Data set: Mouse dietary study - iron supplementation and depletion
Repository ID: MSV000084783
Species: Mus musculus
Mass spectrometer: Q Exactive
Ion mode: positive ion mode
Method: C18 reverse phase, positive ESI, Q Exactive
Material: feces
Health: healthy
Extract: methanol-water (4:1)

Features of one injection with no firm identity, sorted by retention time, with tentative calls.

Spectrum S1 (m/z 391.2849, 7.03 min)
[81.0705, 8%] [C6H9+]
[95.0861, 9%] [C7H11+]
[105.0703, 11%] [C8H9+]
[107.0858, 7%] [C8H11+]
[109.1016, 7%] [C8H13+]
[121.1013, 6%] [C9H13+]
[131.0858, 6%] [C10H11+]
[133.1014, 11%] [C10H13+]
[135.1170, 8%] [C10H15+]
[145.1015, 9%] [C11H13+]
[147.1168, 11%] [C11H15+]
[149.0235, 47%] [C8H5O3+]
[159.1171, 28%] [C12H15+]
[161.1326, 12%] [C12H17+]
[173.1324, 10%] [C13H17+]
[185.1329, 6%] [C14H17+]
[199.1487, 8%] [C15H19+]
[213.1641, 7%] [C16H21+]
[319.2416, 11%] [C24H31+ (H8O4 lost)]
[337.2520, 27%] [C24H33O+ (3 H2O lost)]
[355.2632, 100%] [C24H35O2+ (2 H2O lost)]
[373.2737, 32%] [C24H37O3+ (H2O lost)]
Interpretation: Likely 12-Ketolithocholic acid, CC(CCC(=O)O)C1CCC2C3CCC4CC(O)CCC4(C)C3CC(=O)C12C or a close isomer (C24H38O4, [M+H]+). Likely class: Steroids and steroid derivatives.
Structure candidates for C24H38O4 [M+H]+, most likely first: 12-Ketolithocholic acid, CC(CCC(=O)O)C1CCC2C3CCC4CC(O)CCC4(C)C3CC(=O)C12C 0.28; 3beta-Hydroxy-11-oxo-5beta-cholan-24-oic Acid, CC(CCC(=O)O)C1CCC2C3CCC4CC(O)CCC4(C)C3C(=O)CC12C 0.12; 3alpha,7beta-Dihydroxy-5beta-chol-22-en-24-oic Acid, CC(C=CC(=O)O)C1CCC2C3C(O)CC4CC(O)CCC4(C)C3CCC12C 0.06; 7beta-Hydroxy-12-oxo-5beta-cholan-24-oic Acid, CC(CCC(=O)O)C1CCC2C3C(O)CC4CCCCC4(C)C3CC(=O)C12C 0.05; not listed 0.49

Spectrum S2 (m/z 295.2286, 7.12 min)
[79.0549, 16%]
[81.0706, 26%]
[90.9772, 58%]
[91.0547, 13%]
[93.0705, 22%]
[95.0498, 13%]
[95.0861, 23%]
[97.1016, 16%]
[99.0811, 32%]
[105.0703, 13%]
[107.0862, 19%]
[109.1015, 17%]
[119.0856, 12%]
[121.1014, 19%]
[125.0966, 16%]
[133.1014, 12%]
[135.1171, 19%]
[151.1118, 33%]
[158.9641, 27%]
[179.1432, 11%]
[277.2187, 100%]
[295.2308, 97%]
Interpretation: Neutral losses: H2O to 277.2187. Fragments with one fitting formula: 135.1171 C10H15+, 133.1014 C10H13+, 125.0966 C8H13O+, 121.1014 C9H13+, 119.0856 C9H11+, 109.1015 C8H13+, 107.0862 C8H11+, 105.0703 C8H9+, 99.0811 C6H11O+, 97.1016 C7H13+, 95.0861 C7H11+, 95.0498 C6H7O+, 93.0705 C7H9+, 91.0547 C7H7+, 81.0706 C6H9+, 79.0549 C6H7+.

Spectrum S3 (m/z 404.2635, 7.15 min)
[81.0706, 5%] [C6H9+]
[83.0863, 5%] [C6H11+]
[93.0703, 5%] [C7H9+]
[97.1018, 18%] [C7H13+]
[107.0860, 9%] [C8H11+]
[109.1015, 7%] [C8H13+]
[111.0812, 4%] [C7H11O+]
[121.1016, 7%] [C9H13+]
[125.0964, 29%] [C8H13O+]
[153.0911, 94%] [C9H13O2+]
[171.1019, 29%] [C9H15O3+]
[181.1229, 5%] [C11H17O2+]
[189.1122, 93%] [C9H17O4+]
[269.1904, 5%] [C19H25O+]
[287.2002, 19%] [C19H27O2+]
[297.1858, 8%]
[305.2107, 16%] [C19H29O3+ (CH9NO4 lost)]
[315.1953, 33%] [C20H27O3+ (H11NO4 lost)]
[333.2062, 100%] [C20H29O4+ (H9NO3 lost)]
[351.2167, 84%] [C20H31O5+ (2 H2O + NH3 lost)]
[351.2597, 4%]
[369.2288, 8%] [C20H33O6+ (H2O + NH3 lost)]
Interpretation: Likely formula C20H34O7 ([M+NH4]+, ion C20H38NO7+). This scan alone may not settle the call.
